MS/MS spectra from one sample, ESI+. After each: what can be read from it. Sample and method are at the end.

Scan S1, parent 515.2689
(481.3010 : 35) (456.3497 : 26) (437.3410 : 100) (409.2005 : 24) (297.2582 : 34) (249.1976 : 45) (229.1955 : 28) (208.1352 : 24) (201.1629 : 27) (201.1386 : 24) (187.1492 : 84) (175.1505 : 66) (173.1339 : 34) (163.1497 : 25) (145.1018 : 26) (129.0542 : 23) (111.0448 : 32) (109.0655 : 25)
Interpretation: Fragments with one fitting formula: 145.1018 C11H13+, 111.0448 C6H7O2+, 109.0655 C7H9O+. It comes off at 283 s.

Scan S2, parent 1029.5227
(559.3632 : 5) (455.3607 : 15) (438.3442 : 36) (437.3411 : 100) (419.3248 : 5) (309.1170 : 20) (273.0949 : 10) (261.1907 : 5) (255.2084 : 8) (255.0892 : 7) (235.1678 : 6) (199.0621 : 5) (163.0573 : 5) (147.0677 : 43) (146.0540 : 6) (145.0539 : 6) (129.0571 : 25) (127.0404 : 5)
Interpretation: Composition C51H81O21+; not identified further. A better scan would help confirm this. It comes off at 282 s.

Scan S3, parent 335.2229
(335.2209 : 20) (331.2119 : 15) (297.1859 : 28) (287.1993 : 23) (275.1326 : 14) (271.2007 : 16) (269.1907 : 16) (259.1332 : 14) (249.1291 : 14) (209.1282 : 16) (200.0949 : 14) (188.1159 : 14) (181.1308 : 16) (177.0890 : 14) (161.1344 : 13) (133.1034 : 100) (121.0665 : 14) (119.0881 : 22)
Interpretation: Not annotated. It comes off at 283 s.

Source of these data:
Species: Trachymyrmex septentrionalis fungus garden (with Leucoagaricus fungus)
MS platform: maXis
Sample: health: healthy; material: fungus garden; latitude and longitude as deposited: 34.68 N, 78.60 W; extract: dichloromethane-methanol 2:1; setting: North Carolina (colony collection site); method: UPLC C18 reversed phase, maXis Q-TOF, ESI positive
Dataset: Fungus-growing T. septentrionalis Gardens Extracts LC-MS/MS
